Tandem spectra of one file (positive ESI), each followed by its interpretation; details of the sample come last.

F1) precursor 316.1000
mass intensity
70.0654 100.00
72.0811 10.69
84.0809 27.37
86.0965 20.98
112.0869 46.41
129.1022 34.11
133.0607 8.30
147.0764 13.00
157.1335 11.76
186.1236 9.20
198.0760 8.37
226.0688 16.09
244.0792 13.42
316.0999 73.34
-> Tentatively N-Acetylmuramic Acid, CC(=O)NC1C(O)OC(CO)C(O)C1OC(C)C(=O)O (C11H19NO8, [M+Na]+). Class: Organooxygen compounds. This ion alone may not settle the call. (p = 0.57). Retention 0.4 min.
Peak formulas, by exact mass: 316.0999 C11H19NNaO8+ (precursor); 244.0792 C8H15NNaO6+ (loss of C3H4O2); 226.0688 C8H13NNaO5+ (loss of C3H6O3); 198.0760 C9H12NO4+; 86.0965 C5H12N+; 84.0809 C5H10N+; 72.0811 C4H10N+; 70.0654 C4H8N+

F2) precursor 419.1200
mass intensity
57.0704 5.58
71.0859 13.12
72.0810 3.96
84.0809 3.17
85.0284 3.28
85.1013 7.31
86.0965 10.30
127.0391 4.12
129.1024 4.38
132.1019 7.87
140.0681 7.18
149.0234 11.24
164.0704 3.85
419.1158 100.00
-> By mass alone: 86.0965 C5H12N+, 85.1013 C6H13+, 85.0284 C4H5O2+, 84.0809 C5H10N+, 72.0810 C4H10N+, 71.0859 C5H11+, 57.0704 C4H9+. Often a marker: 86.0965 (leucine or isoleucine immonium), 84.0809 (lysine or pipecolate immonium); isomers are possible. Formula candidates: C18H19N4O8+ 0.17. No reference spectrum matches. Retention 0.4 min.

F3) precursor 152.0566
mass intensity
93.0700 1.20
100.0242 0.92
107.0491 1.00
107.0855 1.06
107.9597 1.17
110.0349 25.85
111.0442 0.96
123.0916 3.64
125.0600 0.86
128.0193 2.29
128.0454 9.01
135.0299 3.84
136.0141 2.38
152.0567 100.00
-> Best ion formula, uncertain: C5H6N5O+. A better scan would help confirm this. (p = 0.83). Retention 0.4 min.
Peak formulas, by exact mass: 152.0567 C5H6N5O+ (precursor); 135.0299 C5H3N4O+ (loss of NH3); 110.0349 C4H4N3O+ (loss of CH2N2)

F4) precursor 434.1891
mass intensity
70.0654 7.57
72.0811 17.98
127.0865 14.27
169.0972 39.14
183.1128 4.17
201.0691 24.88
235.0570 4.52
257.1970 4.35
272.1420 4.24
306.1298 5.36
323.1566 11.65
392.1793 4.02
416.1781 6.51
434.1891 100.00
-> Likely formula C17H31N5O4S2 ([M+H]+, ion C17H32N5O4S2+). Class: Carboxylic acids and derivatives. (p = 0.87). Retention 0.4 min.
Peak formulas, by exact mass: 434.1891 C17H32N5O4S2+ (precursor); 416.1781 C17H30N5O3S2+ (loss of H2O); 392.1793 C15H30N5O3S2+ (loss of C2H2O); 323.1566 C12H27N4O2S2+; 306.1298 C12H24N3O2S2+; 272.1420 C12H22N3O2S+; 257.1970 C12H25N4O2+; 183.1128 C9H15N2O2+; 169.0972 C8H13N2O2+; 127.0865 C6H11N2O+; 72.0811 C4H10N+; 70.0654 C4H8N+

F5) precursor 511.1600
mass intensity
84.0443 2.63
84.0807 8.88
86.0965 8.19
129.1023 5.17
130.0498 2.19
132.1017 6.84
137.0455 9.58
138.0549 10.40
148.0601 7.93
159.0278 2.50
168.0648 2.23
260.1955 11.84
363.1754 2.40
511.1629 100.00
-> By mass alone: 130.0498 C5H8NO3+, 86.0965 C5H12N+, 84.0807 C5H10N+, 84.0443 C4H6NO+. Often a marker: 86.0965 (leucine or isoleucine immonium), 84.0807 (lysine or pipecolate immonium), 84.0443 (glutamate or glutamine fragment); isomers are possible. No confident formula. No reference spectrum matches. Retention 0.5 min.

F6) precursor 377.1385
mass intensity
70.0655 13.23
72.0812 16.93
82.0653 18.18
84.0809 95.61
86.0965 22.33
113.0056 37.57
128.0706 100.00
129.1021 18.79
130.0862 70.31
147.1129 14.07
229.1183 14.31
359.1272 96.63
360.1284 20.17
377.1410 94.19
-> Losses from the precursor: H2O to 359.1272. By mass alone: 147.1129 C6H15N2O2+, 86.0965 C5H12N+, 84.0809 C5H10N+, 82.0653 C5H8N+, 72.0812 C4H10N+, 70.0655 C4H8N+. Often a marker: 86.0965 (leucine or isoleucine immonium), 84.0809 (lysine or pipecolate immonium); isomers are possible. Formula candidates: C16H21N6O3S+ 0.27. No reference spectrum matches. Retention 0.5 min.

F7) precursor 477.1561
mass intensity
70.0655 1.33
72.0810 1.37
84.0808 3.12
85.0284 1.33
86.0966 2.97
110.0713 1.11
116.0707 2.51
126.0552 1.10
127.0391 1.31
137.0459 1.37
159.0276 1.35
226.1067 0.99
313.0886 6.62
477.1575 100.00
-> By mass alone: 116.0707 C5H10NO2+, 86.0966 C5H12N+, 85.0284 C4H5O2+, 84.0808 C5H10N+, 72.0810 C4H10N+, 70.0655 C4H8N+. Often a marker: 86.0966 (leucine or isoleucine immonium), 84.0808 (lysine or pipecolate immonium), 70.0655 (proline immonium); isomers are possible. No confident formula. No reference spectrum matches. Retention 0.5 min.

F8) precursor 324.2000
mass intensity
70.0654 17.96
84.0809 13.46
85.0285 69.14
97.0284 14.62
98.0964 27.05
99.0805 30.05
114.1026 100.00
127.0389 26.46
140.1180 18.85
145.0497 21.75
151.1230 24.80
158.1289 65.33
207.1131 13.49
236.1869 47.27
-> By mass alone: 151.1230 C9H15N2+, 98.0964 C6H12N+, 85.0285 C4H5O2+, 84.0809 C5H10N+, 70.0654 C4H8N+. Often a marker: 70.0654 (proline immonium); isomers are possible. No confident formula. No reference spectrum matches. Retention 0.5 min.

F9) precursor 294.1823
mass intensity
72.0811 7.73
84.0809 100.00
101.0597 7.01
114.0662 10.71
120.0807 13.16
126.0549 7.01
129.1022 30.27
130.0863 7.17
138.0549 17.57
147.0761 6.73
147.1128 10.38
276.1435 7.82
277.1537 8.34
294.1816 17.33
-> Tentatively Lysylphenylalanine, NCCCCC(N)C(=O)NC(Cc1ccccc1)C(=O)O or a related isomer (C15H23N3O3, [M+H]+). Class: Carboxylic acids and derivatives. (p = 0.52). Retention 0.5 min.
Ranked candidates for C15H23N3O3 [M+H]+: Lysylphenylalanine, NCCCCC(N)C(=O)NC(Cc1ccccc1)C(=O)O 0.52; phenylalanyllysine, NCCCCC(NC(=O)C(N)Cc1ccccc1)C(=O)O 0.06; not listed 0.42
Peak formulas, by exact mass: 294.1816 C15H24N3O3+ (precursor); 277.1537 C15H21N2O3+ (loss of NH3); 147.1128 C6H15N2O2+; 147.0761 C5H11N2O3+; 138.0549 C7H8NO2+; 130.0863 C6H12NO2+; 129.1022 C6H13N2O+; 126.0549 C6H8NO2+; 120.0807 C8H10N+; 114.0662 C4H8N3O+; 101.0597 C5H9O2+; 84.0809 C5H10N+; 72.0811 C4H10N+

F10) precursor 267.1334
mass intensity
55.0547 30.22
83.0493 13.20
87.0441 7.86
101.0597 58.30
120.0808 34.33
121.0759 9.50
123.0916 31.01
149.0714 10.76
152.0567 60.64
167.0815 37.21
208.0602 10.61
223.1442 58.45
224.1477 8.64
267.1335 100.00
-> Best ion formula, uncertain: C13H19N2O4+. This ion alone may not settle the call. (p = 0.58). Retention 0.5 min.
Peak formulas, by exact mass: 267.1335 C13H19N2O4+ (precursor); 223.1442 C12H19N2O2+ (loss of CO2); 208.0602 C10H10NO4+ (loss of C3H9N); 167.0815 C8H11N2O2+; 149.0714 C8H9N2O+; 123.0916 C7H11N2+; 121.0759 C7H9N2+; 120.0808 C8H10N+; 101.0597 C5H9O2+; 87.0441 C4H7O2+; 83.0493 C5H7O+; 55.0547 C4H7+

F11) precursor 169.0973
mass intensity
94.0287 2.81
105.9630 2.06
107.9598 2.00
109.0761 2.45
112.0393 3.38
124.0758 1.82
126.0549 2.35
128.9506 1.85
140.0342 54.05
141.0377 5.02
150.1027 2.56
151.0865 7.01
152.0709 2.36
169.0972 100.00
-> Likely formula C8H12N2O2 ([M+H]+, ion C8H13N2O2+). Retention 0.5 min.

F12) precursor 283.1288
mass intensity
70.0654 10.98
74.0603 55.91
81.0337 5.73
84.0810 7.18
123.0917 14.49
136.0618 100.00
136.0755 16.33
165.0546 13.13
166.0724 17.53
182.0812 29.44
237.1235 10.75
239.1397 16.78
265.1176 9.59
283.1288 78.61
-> Ion formula C13H19N2O5+; adduct and structure open. Class: Carboxylic acids and derivatives. (p = 0.99). Retention 0.5 min.
Peak formulas, by exact mass: 283.1288 C13H19N2O5+ (precursor); 265.1176 C13H17N2O4+ (loss of H2O); 239.1397 C12H19N2O3+ (loss of CO2); 237.1235 C12H17N2O3+ (loss of CH2O2); 182.0812 C9H12NO3+; 165.0546 C9H9O3+; 136.0755 C8H10NO+; 123.0917 C7H11N2+; 84.0810 C5H10N+; 81.0337 C5H5O+; 74.0603 C3H8NO+; 70.0654 C4H8N+

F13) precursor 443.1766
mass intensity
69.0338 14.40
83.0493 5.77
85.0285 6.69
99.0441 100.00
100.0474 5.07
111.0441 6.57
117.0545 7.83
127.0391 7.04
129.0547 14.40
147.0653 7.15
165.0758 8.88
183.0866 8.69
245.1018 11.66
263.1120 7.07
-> Likely formula C18H26N4O9 ([M+H]+, ion C18H27N4O9+). Class: Polypeptides. A better scan would help confirm this. (p = 0.86). Retention 0.5 min.
Ranked candidates for C18H26N4O9 [M+H]+: NC(CO)C(=O)NC(CO)C(=O)NC(CO)C(=O)NC(Cc1ccc(O)cc1)C(=O)O (in silico) 0.17; not listed 0.83
Peak formulas, by exact mass: 263.1120 C11H19O7+; 165.0758 C6H13O5+; 147.0653 C6H11O4+; 129.0547 C6H9O3+; 127.0391 C6H7O3+; 117.0545 C5H9O3+; 111.0441 C6H7O2+; 99.0441 C5H7O2+; 85.0285 C4H5O2+; 83.0493 C5H7O+; 69.0338 C4H5O+

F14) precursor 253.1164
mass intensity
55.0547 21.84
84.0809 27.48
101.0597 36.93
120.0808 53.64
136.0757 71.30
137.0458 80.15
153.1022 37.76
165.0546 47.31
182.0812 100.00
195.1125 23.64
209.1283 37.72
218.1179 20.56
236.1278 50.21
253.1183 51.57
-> Likely formula C12H16N2O4 ([M+H]+, ion C12H17N2O4+). (p = 0.87). Retention 0.5 min.
Ranked candidates for C12H16N2O4 [M+H]+: CC(N)C(=O)NC(Cc1ccc(O)cc1)C(=O)O 0.30; H-Beta-Ala-Tyr-OH, NCCC(=O)NC(Cc1ccc(O)cc1)C(=O)O 0.09; CNCC(=O)NC(Cc1ccc(O)cc1)C(=O)O 0.06; not listed 0.55
Peak formulas, by exact mass: 253.1183 C12H17N2O4+ (precursor); 209.1283 C11H17N2O2+ (loss of CO2); 195.1125 C10H15N2O2+ (loss of C2H2O2); 182.0812 C9H12NO3+ (loss of C3H5NO); 165.0546 C9H9O3+ (loss of C3H8N2O); 153.1022 C8H13N2O+; 136.0757 C8H10NO+; 120.0808 C8H10N+; 101.0597 C5H9O2+; 84.0809 C5H10N+; 55.0547 C4H7+

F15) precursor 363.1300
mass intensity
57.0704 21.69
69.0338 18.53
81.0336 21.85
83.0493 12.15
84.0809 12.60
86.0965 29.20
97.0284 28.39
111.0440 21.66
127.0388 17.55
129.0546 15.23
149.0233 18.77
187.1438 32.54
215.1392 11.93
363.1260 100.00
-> By mass alone: 86.0965 C5H12N+, 84.0809 C5H10N+, 69.0338 C4H5O+, 57.0704 C4H9+. Often a marker: 86.0965 (leucine or isoleucine immonium), 84.0809 (lysine or pipecolate immonium); isomers are possible. Formula candidates: C16H19N4O6+ 0.24. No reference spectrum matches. Retention 0.5 min.

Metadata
Organism or sample type: Rattus norvegicus
Mass spectrometer: Q Exactive
Sample: material: feces
Data set: ONR RatStudy
